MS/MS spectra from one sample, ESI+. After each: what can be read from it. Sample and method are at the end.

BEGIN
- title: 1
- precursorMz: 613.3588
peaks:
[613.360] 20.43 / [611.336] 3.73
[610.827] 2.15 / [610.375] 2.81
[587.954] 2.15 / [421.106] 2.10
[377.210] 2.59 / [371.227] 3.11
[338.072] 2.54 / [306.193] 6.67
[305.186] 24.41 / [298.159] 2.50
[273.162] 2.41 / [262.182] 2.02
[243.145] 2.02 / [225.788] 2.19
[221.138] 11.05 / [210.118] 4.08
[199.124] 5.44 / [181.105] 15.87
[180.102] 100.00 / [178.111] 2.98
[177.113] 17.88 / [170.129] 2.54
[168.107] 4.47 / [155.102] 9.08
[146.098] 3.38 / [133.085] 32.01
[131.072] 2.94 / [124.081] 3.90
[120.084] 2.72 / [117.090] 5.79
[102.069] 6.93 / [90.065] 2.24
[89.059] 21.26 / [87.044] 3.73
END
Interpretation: Tentative composition C33H49N4O7+. This scan alone may not settle the call. (p = 0.76). Observed at 4.1 min.

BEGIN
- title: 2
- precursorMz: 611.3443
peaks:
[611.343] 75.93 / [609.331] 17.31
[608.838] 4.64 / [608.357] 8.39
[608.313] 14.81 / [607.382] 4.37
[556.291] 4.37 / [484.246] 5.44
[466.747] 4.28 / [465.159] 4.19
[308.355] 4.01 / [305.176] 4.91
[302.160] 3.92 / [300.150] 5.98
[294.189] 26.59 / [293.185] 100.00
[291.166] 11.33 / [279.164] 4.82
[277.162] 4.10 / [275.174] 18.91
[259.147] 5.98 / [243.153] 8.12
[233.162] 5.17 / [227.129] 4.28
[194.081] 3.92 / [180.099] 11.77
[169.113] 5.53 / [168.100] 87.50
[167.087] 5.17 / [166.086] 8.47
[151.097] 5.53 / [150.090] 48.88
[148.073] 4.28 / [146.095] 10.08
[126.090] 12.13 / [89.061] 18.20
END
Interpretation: Ion C33H47N4O7+, likely [M+H]+ of C33H46N4O7; structure open. (p = 0.79). Observed at 4.2 min.

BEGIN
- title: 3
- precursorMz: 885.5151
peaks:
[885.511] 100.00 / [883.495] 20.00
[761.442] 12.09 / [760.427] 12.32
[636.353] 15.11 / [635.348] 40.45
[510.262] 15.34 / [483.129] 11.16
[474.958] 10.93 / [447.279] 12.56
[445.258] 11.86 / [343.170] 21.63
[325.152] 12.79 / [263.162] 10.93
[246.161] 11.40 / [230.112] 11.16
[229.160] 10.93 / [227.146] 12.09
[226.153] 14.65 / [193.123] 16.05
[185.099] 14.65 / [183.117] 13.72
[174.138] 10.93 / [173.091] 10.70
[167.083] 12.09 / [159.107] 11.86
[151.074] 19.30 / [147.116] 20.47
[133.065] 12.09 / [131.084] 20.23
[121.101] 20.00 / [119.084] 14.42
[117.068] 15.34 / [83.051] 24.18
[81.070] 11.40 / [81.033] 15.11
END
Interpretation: By mass alone: 147.116 C11H15+, 121.101 C9H13+, 81.070 C6H9+. Observed at 4.2 min.

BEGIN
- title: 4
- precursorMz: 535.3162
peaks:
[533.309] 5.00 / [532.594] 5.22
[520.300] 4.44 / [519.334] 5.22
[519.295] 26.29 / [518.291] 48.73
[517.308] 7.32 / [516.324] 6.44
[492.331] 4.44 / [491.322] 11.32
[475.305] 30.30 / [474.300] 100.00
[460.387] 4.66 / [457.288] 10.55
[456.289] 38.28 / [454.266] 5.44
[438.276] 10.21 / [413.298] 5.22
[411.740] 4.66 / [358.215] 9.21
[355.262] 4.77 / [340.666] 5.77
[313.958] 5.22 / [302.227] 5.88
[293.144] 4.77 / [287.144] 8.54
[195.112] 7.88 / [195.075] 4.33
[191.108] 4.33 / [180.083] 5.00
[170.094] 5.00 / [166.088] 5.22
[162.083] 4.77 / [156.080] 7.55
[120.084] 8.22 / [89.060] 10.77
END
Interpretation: Precursor loses NH3 to 518.291. By mass alone: 156.080 C11H10N+, 89.060 C4H9O2+. Candidate ion formulas, none certain: C24H47N4O7S+ 0.25; C27H48N2NaO5S+ 0.12. Observed at 4.1 min.

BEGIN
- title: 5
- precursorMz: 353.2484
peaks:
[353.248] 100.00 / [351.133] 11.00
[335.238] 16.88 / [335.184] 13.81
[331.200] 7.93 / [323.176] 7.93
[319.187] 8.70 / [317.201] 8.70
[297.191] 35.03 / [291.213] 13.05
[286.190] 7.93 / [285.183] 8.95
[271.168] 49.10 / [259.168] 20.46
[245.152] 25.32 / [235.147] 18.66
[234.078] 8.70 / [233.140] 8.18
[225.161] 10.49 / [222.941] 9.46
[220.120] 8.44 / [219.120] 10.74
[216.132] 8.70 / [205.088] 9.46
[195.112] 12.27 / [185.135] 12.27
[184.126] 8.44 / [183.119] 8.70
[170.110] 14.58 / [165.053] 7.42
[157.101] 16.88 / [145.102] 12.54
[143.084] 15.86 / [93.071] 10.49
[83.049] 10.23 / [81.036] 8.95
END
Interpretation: Precursor loses H2O to 335.238. Tentative composition C24H33O2+. Possibly formed in the source. Observed at 4.3 min.

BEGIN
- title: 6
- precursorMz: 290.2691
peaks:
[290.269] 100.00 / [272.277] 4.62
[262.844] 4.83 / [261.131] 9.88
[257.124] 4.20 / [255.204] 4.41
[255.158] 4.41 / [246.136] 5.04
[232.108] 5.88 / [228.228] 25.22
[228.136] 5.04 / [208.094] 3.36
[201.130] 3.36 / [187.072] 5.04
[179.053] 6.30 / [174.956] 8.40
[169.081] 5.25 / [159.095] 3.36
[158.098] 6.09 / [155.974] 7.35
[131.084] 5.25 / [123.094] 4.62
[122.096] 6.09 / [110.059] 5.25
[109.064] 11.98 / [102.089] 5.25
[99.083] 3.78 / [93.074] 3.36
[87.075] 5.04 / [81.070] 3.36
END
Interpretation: Tentative composition C16H36NO3+. This scan alone may not settle the call. Observed at 4.2 min.

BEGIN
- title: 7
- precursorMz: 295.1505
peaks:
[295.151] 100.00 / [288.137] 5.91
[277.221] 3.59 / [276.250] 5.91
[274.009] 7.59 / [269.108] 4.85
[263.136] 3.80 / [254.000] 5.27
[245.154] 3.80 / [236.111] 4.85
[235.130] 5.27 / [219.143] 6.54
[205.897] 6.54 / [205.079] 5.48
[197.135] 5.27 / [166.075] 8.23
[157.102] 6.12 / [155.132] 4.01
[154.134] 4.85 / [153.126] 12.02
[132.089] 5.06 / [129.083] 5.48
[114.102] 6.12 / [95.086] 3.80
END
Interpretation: Tentative composition C14H24NaO5+. This scan alone may not settle the call. Observed at 4.3 min.

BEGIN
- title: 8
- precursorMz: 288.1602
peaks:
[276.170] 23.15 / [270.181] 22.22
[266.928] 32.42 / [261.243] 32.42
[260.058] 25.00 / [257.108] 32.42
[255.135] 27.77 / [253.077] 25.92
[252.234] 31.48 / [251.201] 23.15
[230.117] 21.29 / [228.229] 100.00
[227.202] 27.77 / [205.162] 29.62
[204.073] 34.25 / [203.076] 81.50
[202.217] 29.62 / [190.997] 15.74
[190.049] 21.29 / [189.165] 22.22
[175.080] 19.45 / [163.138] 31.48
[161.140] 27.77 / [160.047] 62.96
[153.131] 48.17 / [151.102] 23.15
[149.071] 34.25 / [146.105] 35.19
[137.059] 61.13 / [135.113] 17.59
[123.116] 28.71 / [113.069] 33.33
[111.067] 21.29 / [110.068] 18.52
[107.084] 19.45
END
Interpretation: By mass alone: 161.140 C6H17N4O+, 123.116 C9H15+. Observed at 4.3 min.

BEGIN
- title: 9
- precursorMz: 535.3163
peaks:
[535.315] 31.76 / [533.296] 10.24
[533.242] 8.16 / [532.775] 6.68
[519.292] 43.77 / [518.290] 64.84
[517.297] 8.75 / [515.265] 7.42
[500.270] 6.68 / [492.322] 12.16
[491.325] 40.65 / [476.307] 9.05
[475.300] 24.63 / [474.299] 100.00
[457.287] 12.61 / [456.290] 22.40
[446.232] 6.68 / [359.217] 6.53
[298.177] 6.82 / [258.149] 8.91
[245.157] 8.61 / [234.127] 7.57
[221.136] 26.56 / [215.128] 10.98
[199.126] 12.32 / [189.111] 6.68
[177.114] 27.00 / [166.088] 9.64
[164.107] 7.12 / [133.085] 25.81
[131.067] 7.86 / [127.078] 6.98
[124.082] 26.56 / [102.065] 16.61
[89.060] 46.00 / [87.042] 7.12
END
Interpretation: Precursor loses NH3 to 518.290, CO2 to 491.325. Tentative composition C32H43N2O5+. (p = 0.55). Observed at 4.2 min.

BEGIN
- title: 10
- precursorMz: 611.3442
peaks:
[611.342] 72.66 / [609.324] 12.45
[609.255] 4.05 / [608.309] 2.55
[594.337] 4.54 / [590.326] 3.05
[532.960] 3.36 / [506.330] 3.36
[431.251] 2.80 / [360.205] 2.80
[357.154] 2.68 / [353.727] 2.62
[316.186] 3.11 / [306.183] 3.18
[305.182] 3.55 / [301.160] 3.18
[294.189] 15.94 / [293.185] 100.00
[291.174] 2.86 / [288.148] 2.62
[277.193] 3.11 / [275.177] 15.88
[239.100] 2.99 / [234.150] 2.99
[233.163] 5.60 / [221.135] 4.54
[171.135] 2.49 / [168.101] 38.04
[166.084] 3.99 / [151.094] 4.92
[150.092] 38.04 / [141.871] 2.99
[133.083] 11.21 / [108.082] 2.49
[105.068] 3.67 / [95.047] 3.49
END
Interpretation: Ion C33H47N4O7+, likely [M+H]+ of C33H46N4O7; structure open. This scan alone may not settle the call. (p = 0.77). Observed at 4.2 min.

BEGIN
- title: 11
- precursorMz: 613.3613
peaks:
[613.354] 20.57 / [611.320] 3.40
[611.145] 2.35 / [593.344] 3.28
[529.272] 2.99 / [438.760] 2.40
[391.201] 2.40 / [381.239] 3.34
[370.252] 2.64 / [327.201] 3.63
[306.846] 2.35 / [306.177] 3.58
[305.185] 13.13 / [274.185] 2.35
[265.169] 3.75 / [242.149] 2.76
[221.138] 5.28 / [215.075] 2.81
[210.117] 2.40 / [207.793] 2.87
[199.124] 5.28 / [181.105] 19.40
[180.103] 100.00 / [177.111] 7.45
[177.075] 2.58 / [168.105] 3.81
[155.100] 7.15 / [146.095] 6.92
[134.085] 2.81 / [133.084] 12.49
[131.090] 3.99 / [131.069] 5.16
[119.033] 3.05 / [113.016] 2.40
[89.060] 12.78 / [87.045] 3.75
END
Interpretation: Tentative composition C33H49N4O7+. This scan alone may not settle the call. Observed at 4.1 min.

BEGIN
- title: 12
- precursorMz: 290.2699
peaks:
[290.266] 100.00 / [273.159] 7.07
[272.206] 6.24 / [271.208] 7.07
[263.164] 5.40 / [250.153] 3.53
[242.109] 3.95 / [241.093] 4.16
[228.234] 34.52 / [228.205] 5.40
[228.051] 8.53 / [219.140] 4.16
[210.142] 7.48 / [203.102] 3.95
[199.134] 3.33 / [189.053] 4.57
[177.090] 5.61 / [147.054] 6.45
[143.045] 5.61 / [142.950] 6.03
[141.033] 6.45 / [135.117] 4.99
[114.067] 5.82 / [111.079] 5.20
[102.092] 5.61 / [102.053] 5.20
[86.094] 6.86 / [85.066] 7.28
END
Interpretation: By mass alone: 102.092 C5H12NO+. Observed at 4.2 min.

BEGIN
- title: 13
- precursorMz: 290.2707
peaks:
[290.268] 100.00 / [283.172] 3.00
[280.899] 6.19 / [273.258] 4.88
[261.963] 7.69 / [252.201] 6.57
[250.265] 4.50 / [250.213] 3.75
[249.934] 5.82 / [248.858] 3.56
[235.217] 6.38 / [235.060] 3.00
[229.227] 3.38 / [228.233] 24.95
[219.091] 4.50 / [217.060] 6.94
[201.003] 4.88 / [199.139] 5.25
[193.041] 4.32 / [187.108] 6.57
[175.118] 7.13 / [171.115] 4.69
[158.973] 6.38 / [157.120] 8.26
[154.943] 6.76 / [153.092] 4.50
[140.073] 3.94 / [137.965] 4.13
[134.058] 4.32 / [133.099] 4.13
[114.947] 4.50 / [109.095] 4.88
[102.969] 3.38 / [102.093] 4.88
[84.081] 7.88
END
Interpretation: Tentative composition C16H36NO3+. This scan alone may not settle the call. Observed at 4.1 min.

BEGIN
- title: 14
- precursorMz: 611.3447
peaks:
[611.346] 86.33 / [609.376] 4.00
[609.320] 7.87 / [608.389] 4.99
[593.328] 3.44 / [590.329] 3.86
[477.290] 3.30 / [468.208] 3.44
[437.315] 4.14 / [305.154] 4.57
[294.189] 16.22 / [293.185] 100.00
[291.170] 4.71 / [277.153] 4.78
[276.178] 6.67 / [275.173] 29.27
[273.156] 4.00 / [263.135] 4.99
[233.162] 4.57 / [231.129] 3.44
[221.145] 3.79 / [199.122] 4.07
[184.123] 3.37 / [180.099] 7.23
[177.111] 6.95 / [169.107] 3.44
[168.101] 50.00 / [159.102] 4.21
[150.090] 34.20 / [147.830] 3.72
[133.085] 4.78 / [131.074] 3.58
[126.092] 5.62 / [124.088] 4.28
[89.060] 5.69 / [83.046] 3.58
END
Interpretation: Ion C33H47N4O7+, likely [M+H]+ of C33H46N4O7; structure open. Likely class: Tetrapyrroles and derivatives. This scan alone may not settle the call. (p = 0.79). Observed at 4.2 min.

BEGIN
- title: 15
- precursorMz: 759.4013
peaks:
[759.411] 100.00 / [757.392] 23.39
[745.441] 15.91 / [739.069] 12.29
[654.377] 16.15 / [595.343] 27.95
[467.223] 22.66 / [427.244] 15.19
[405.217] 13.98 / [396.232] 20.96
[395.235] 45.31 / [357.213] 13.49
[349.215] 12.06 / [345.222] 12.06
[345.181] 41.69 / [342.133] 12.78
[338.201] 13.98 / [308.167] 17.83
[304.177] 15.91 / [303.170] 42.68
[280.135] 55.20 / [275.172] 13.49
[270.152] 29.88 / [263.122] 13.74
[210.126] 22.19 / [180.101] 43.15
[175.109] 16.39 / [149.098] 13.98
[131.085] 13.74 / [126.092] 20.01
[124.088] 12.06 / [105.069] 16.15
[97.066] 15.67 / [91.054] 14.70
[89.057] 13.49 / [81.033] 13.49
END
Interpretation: By mass alone: 131.085 C10H11+, 126.092 C7H12NO+, 105.069 C8H9+, 97.066 C6H9O+, 91.054 C7H7+. Often a marker: 91.054 (benzyl or tropylium); isomers are possible. Observed at 4.2 min.

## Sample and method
Source: Homo sapiens
MS platform: maXis
Study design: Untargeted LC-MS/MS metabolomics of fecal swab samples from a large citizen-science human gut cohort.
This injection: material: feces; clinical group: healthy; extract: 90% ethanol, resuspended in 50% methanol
Data set: AmericanGut3K dataset
Tags: Fecal
Repository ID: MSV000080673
